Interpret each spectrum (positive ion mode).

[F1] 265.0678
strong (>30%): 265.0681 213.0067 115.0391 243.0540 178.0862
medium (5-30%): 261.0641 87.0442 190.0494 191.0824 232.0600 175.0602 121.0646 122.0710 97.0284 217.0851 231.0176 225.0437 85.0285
Ion formula probably C11H14NaO6+. Another ion of the same compound would help confirm this. RT = 1.3 min

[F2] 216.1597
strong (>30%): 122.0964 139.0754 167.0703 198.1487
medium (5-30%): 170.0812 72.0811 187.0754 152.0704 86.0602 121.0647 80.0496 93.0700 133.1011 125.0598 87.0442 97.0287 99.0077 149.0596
Ion formula probably C11H22NO3+. RT = 1.8 min.
Assigned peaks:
m/z 72.0811 C4H10N+
m/z 80.0496 C5H6N+
m/z 86.0602 C4H8NO+
m/z 87.0442 C4H7O2+
m/z 93.0700 C7H9+
m/z 97.0287 C5H5O2+
m/z 99.0077 C4H3O3+
m/z 122.0964 C8H12N+
m/z 133.1011 C10H13+
m/z 139.0754 C8H11O2+
m/z 198.1487 C11H20NO2+

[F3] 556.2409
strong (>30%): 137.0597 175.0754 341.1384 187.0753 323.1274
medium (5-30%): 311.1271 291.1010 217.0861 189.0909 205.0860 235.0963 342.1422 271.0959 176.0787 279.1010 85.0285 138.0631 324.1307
Tentatively COc1cc(C(OC2OC(CO)C(O)C(O)C2O)C(CO)Oc2ccc(C=CCO)cc2OC)ccc1O or a related isomer (C26H34O12, [M+NH4]+). RT = 1.8 min.
Assigned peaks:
m/z 85.0285 C4H5O2+
m/z 175.0754 C11H11O2+
m/z 187.0753 C12H11O2+
m/z 189.0909 C12H13O2+
m/z 205.0860 C12H13O3+
m/z 217.0861 C13H13O3+
m/z 235.0963 C13H15O4+
m/z 271.0959 C16H15O4+
m/z 279.1010 C18H15O3+
m/z 291.1010 C19H15O3+

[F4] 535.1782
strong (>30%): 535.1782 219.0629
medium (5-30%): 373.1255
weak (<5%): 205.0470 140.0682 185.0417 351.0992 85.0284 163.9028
Ion formula probably C24H32NaO12+. RT = 1.3 min.
Assigned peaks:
m/z 85.0284 C4H5O2+
m/z 185.0417 C6H10NaO5+
m/z 205.0470 C9H10NaO4+
m/z 219.0629 C10H12NaO4+
m/z 373.1255 C18H22NaO7+
m/z 535.1782 C24H32NaO12+ (precursor)

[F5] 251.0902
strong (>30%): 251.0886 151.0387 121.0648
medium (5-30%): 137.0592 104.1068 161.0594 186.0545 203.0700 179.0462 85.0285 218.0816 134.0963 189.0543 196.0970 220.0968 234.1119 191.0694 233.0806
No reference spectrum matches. Ranked ion formulas (unconfirmed): C7H16N4O4P+ (82% of fragment height). Mass differences fit H2O to 233.0806, C2H4O2 to 191.0694. Small ions: 104.1068 C5H14NO+, 85.0285 C4H5O2+. RT = 1.1 min

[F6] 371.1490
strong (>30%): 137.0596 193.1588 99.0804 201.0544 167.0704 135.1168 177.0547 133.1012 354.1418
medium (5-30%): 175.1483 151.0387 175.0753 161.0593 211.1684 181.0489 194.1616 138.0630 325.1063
Ion formula probably C21H23O6+. RT = 2.1 min.
Assigned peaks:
m/z 99.0804 C6H11O+
m/z 133.1012 C10H13+
m/z 135.1168 C10H15+
m/z 151.0387 C8H7O3+
m/z 161.0593 C10H9O2+
m/z 167.0704 C9H11O3+
m/z 175.0753 C11H11O2+
m/z 175.1483 C13H19+
m/z 177.0547 C10H9O3+
m/z 181.0489 C9H9O4+
m/z 201.0544 C12H9O3+
m/z 325.1063 C19H17O5+

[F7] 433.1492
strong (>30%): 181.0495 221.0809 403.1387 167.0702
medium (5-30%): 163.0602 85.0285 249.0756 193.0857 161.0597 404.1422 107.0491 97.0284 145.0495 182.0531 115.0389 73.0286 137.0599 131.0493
Likely formula C22H24O9 ([M+H]+, ion C22H25O9+). RT = 2.3 min.
Structure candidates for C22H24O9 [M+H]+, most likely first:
0.18 C=C(C(=O)c1cc(OC)c(O)c(OC)c1)C(CO)C(=O)c1cc(OC)c(O)c(OC)c1
0.09 COc1cc(C2OC(=O)C3C(c4cc(OC)c(O)c(OC)c4)OCC23)cc(OC)c1O (in silico)
0.73 none of these
Assigned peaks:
m/z 73.0286 C3H5O2+
m/z 85.0285 C4H5O2+
m/z 97.0284 C5H5O2+
m/z 107.0491 C7H7O+
m/z 115.0389 C5H7O3+
m/z 131.0493 C9H7O+
m/z 145.0495 C6H9O4+
m/z 161.0597 C10H9O2+
m/z 163.0602 C6H11O5+
m/z 167.0702 C9H11O3+
m/z 181.0495 C9H9O4+
m/z 193.0857 C11H13O3+
m/z 221.0809 C12H13O4+
m/z 249.0756 C13H13O5+
m/z 403.1387 C21H23O8+

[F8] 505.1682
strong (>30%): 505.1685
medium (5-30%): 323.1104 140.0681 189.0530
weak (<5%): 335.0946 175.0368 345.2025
Likely formula C23H30O11 ([M+Na]+, ion C23H30NaO11+). This scan alone may not settle the call. RT = 1.1 min.
Structure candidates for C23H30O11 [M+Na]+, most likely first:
0.12 COc1cc(C(CO)C(O)c2ccc(OC3OC(CO)C(O)C(O)C3O)c(OC)c2)ccc1O
0.88 none of these
Assigned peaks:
m/z 175.0368 C8H8NaO3+
m/z 189.0530 C9H10NaO3+
m/z 335.0946 C11H20NaO10+
m/z 505.1685 C23H30NaO11+ (precursor)

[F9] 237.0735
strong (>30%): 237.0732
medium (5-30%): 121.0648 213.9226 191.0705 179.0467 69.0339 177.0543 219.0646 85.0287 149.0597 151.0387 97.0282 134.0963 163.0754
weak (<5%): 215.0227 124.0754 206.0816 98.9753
Likely formula C10H14O5 ([M+Na]+, ion C10H14NaO5+). Another ion of the same compound would help confirm this. RT = 1.4 min.
Assigned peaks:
m/z 69.0339 C4H5O+
m/z 85.0287 C4H5O2+
m/z 97.0282 C5H5O2+
m/z 149.0597 C9H9O2+
m/z 151.0387 C8H7O3+
m/z 163.0754 C10H11O2+
m/z 177.0543 C10H9O3+
m/z 237.0732 C10H14NaO5+ (precursor)

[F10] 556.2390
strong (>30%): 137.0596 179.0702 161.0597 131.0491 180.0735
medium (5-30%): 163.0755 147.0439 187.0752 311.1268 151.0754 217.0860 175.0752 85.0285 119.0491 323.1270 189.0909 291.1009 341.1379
Tentatively COc1cc(C(OC2OC(CO)C(O)C(O)C2O)C(CO)Oc2ccc(C=CCO)cc2OC)ccc1O or a related isomer (C26H34O12, [M+NH4]+). RT = 2.2 min.
Structure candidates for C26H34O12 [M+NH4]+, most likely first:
0.30 Citrusin A, COc1cc(C=CCO)ccc1OC(CO)C(O)c1ccc(OC2OC(CO)C(O)C(O)C2O)c(OC)c1
0.13 COc1ccc(C(OC2OC(CO)C(O)C(O)C2O)C(CO)Oc2ccc(C=CCO)cc2OC)cc1O
0.11 COc1cc(C(OC2OC(CO)C(O)C(O)C2O)C(CO)Oc2ccc(C=CCO)cc2OC)ccc1O
0.07 COc1cc(C(O)C(CO)Oc2ccc(C=CCOC3OC(CO)C(O)C(O)C3O)cc2OC)ccc1O
0.07 COc1cc(C(O)C(COC2OC(CO)C(O)C(O)C2O)Oc2ccc(C=CCO)cc2OC)ccc1O
0.32 none of these
Assigned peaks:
m/z 85.0285 C4H5O2+
m/z 119.0491 C8H7O+
m/z 131.0491 C9H7O+
m/z 147.0439 C9H7O2+
m/z 151.0754 C9H11O2+
m/z 161.0597 C10H9O2+
m/z 163.0755 C10H11O2+
m/z 175.0752 C11H11O2+
m/z 179.0702 C10H11O3+
m/z 187.0752 C12H11O2+
m/z 189.0909 C12H13O2+
m/z 217.0860 C13H13O3+
m/z 291.1009 C19H15O3+

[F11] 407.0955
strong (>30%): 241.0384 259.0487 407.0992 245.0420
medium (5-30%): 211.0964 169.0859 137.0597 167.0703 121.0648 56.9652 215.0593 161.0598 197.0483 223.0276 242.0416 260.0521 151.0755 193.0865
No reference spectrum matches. No confident formula. Mass differences fit C6H10O5 to 245.0420. RT = 1.8 min

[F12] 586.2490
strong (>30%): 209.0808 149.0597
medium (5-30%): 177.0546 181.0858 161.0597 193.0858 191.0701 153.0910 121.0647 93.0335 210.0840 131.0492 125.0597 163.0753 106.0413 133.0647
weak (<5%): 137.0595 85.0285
Tentatively Citrusin B, COc1cc(C(O)C(CO)Oc2c(OC)cc(C=CCO)cc2OC)ccc1OC1OC(CO)C(O)C(O)C1O or a related isomer (C27H36O13, [M+NH4]+). RT = 2.4 min.
Structure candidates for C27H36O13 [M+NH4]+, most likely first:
0.30 Citrusin B, COc1cc(C(O)C(CO)Oc2c(OC)cc(C=CCO)cc2OC)ccc1OC1OC(CO)C(O)C(O)C1O
0.11 Guaiacylglycerol beta-sinapyl ether 7-O-glucoside, COc1cc(C(OC2OC(CO)C(O)C(O)C2O)C(CO)Oc2c(OC)cc(C=CCO)cc2OC)ccc1O
0.03 COc1cc(C(O)C(CO)Oc2c(OC)cc(C=CCOC3OC(CO)C(O)C(O)C3O)cc2OC)ccc1O
0.56 none of these
Assigned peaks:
m/z 93.0335 C6H5O+
m/z 125.0597 C7H9O2+
m/z 131.0492 C9H7O+
m/z 133.0647 C9H9O+
m/z 149.0597 C9H9O2+
m/z 153.0910 C9H13O2+
m/z 161.0597 C10H9O2+
m/z 163.0753 C10H11O2+
m/z 177.0546 C10H9O3+
m/z 181.0858 C10H13O3+
m/z 191.0701 C11H11O3+
m/z 193.0858 C11H13O3+
m/z 209.0808 C11H13O4+

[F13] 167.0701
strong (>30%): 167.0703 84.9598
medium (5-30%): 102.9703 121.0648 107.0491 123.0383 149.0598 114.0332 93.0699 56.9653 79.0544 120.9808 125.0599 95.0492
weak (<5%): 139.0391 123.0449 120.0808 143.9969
The ion is C9H11O3+. This scan alone may not settle the call. RT = 1.2 min

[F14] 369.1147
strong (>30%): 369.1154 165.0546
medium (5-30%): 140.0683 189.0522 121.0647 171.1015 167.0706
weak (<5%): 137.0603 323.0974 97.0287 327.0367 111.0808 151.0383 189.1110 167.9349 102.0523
Tentatively aucubin, OCC1=CC(O)C2C=COC(OC3OC(CO)C(O)C(O)C3O)C12 or a related isomer (C15H22O9, [M+Na]+). RT = 1.2 min.
Structure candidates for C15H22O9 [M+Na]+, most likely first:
0.31 aucubin, OCC1=CC(O)C2C=COC(OC3OC(CO)C(O)C(O)C3O)C12
0.69 none of these
Assigned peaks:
m/z 97.0287 C5H5O2+
m/z 111.0808 C7H11O+
m/z 151.0383 C8H7O3+
m/z 165.0546 C9H9O3+
m/z 167.0706 C9H11O3+
m/z 171.1015 C9H15O3+
m/z 189.0522 C9H10NaO3+
m/z 189.1110 C9H17O4+
m/z 369.1154 C15H22NaO9+ (precursor)

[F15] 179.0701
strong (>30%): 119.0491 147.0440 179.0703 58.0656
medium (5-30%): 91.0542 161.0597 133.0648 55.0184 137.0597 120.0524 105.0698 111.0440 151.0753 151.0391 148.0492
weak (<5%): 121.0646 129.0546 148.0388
The ion is C10H11O3+. This scan alone may not settle the call. RT = 2.0 min.
Assigned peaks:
m/z 55.0184 C3H3O+
m/z 91.0542 C7H7+
m/z 105.0698 C8H9+
m/z 111.0440 C6H7O2+
m/z 119.0491 C8H7O+
m/z 129.0546 C6H9O3+
m/z 133.0648 C9H9O+
m/z 147.0440 C9H7O2+
m/z 151.0391 C8H7O3+
m/z 151.0753 C9H11O2+
m/z 161.0597 C10H9O2+
m/z 179.0703 C10H11O3+ (precursor)

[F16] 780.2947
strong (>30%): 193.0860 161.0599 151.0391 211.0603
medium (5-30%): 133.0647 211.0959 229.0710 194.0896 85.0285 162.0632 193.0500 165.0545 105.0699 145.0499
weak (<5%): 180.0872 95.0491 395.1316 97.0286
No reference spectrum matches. No confident formula. Small ions: 105.0699 C8H9+, 85.0285 C4H5O2+. RT = 1.7 min

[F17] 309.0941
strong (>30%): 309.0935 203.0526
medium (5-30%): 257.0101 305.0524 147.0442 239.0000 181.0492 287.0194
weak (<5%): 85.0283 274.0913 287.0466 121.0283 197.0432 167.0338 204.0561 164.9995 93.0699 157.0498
Likely formula C13H18O7 ([M+Na]+, ion C13H18NaO7+). RT = 1.2 min.
Assigned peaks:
m/z 85.0283 C4H5O2+
m/z 93.0699 C7H9+
m/z 121.0283 C7H5O2+
m/z 147.0442 C9H7O2+
m/z 157.0498 C7H9O4+
m/z 164.9995 C2H6NaO7+
m/z 167.0338 C8H7O4+
m/z 181.0492 C9H9O4+
m/z 203.0526 C6H12NaO6+
m/z 309.0935 C13H18NaO7+ (precursor)

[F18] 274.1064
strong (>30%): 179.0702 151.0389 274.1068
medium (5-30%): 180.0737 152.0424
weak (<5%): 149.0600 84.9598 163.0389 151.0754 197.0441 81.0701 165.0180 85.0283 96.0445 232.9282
Ion formula probably C13H17NNaO4+. This scan alone may not settle the call. RT = 1.4 min.
Structure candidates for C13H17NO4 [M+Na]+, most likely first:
0.14 CCOC(=O)C(Cc1ccc(O)cc1)NC(C)=O
0.86 none of these
Assigned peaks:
m/z 149.0600 C9H9O2+
m/z 151.0389 C8H7O3+
m/z 179.0702 C10H11O3+
m/z 274.1068 C13H17NNaO4+ (precursor)

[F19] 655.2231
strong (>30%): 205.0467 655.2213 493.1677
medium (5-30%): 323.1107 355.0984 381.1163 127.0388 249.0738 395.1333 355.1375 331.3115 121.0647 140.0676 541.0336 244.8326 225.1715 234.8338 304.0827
Likely formula C28H40O16 ([M+Na]+, ion C28H40NaO16+). RT = 1.1 min.
Assigned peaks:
m/z 127.0388 C6H7O3+
m/z 205.0467 C9H10NaO4+
m/z 249.0738 C11H14NaO5+
m/z 493.1677 C22H30NaO11+
m/z 655.2213 C28H40NaO16+ (precursor)

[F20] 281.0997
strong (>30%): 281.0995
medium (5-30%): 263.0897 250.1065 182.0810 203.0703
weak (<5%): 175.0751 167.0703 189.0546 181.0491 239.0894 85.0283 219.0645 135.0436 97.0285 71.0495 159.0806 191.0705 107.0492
Ion formula probably C12H18NaO6+. RT = 1.5 min.
Assigned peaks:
m/z 71.0495 C4H7O+
m/z 85.0283 C4H5O2+
m/z 97.0285 C5H5O2+
m/z 107.0492 C7H7O+
m/z 135.0436 C8H7O2+
m/z 159.0806 C11H11O+
m/z 167.0703 C9H11O3+
m/z 175.0751 C11H11O2+
m/z 181.0491 C9H9O4+
m/z 189.0546 C11H9O3+
m/z 191.0705 C11H11O3+
m/z 203.0703 C12H11O3+
m/z 239.0894 C10H16NaO5+
m/z 263.0897 C12H16NaO5+
m/z 281.0995 C12H18NaO6+ (precursor)

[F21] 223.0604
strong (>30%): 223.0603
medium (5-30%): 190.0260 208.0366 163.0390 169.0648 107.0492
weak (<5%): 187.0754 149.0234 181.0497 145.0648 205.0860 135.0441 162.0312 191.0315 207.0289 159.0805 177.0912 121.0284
Likely Isofraxidin, COc1cc2ccc(=O)oc2c(OC)c1O or a close isomer (C11H10O5, [M+H]+). RT = 1.8 min.
Structure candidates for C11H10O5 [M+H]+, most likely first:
0.17 Isofraxidin, COc1cc2ccc(=O)oc2c(OC)c1O
0.10 Fraxidin, COc1cc2ccc(=O)oc2c(O)c1OC
0.73 none of these
Assigned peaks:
m/z 107.0492 C7H7O+
m/z 121.0284 C7H5O2+
m/z 135.0441 C8H7O2+
m/z 145.0648 C10H9O+
m/z 149.0234 C8H5O3+
m/z 162.0312 C9H6O3+•
m/z 163.0390 C9H7O3+
m/z 181.0497 C9H9O4+
m/z 190.0260 C10H6O4+•
m/z 207.0289 C10H7O5+
m/z 208.0366 C10H8O5+•
m/z 223.0603 C11H11O5+ (precursor)

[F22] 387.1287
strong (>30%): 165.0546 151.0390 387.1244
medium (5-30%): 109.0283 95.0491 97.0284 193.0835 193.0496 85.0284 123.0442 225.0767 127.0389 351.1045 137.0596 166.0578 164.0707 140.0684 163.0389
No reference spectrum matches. Ranked ion formulas (unconfirmed): C18H19N4O6+ (96% of fragment height). Mass differences fit C6H10O5 to 225.0767. Small ions: 85.0284 C4H5O2+. RT = 1.4 min

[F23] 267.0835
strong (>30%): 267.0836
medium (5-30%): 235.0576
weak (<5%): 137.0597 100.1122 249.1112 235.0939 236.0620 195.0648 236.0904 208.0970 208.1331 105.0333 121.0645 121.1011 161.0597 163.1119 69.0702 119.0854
Ion formula probably C11H16NaO6+. RT = 2.4 min.
Assigned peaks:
m/z 69.0702 C5H9+
m/z 105.0333 C7H5O+
m/z 119.0854 C9H11+
m/z 121.1011 C9H13+
m/z 161.0597 C10H9O2+
m/z 195.0648 C10H11O4+
m/z 235.0576 C10H12NaO5+
m/z 267.0836 C11H16NaO6+ (precursor)

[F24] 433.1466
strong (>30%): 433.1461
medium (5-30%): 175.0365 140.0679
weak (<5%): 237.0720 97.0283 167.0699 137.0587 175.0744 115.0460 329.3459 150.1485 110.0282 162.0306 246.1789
Likely formula C20H26O9 ([M+Na]+, ion C20H26NaO9+). Another ion of the same compound would help confirm this. RT = 1.3 min.
Assigned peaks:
m/z 97.0283 C5H5O2+
m/z 167.0699 C9H11O3+
m/z 175.0365 C8H8NaO3+
m/z 175.0744 C11H11O2+
m/z 237.0720 C10H14NaO5+
m/z 433.1461 C20H26NaO9+ (precursor)

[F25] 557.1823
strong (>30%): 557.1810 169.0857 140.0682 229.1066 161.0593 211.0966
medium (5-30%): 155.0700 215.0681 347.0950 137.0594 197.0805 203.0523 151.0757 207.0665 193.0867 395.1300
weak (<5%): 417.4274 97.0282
Ion formula probably C23H34NaO14+. RT = 1.3 min.
Assigned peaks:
m/z 97.0282 C5H5O2+
m/z 151.0757 C9H11O2+
m/z 155.0700 C8H11O3+
m/z 161.0593 C10H9O2+
m/z 169.0857 C9H13O3+
m/z 193.0867 C11H13O3+
m/z 197.0805 C10H13O4+
m/z 203.0523 C6H12NaO6+
m/z 211.0966 C11H15O4+
m/z 215.0681 C11H12NaO3+
m/z 229.1066 C11H17O5+
m/z 395.1300 C17H24NaO9+
m/z 557.1810 C23H34NaO14+ (precursor)

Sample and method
Organism or sample type: Mus musculus
Acquired on: Q Exactive
Preparation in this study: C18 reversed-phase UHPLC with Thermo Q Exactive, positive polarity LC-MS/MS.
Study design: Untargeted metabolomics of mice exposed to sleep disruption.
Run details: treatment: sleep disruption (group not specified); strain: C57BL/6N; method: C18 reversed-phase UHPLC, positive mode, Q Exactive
Project: ONR MouseStudy
Keywords: Sleep disruption
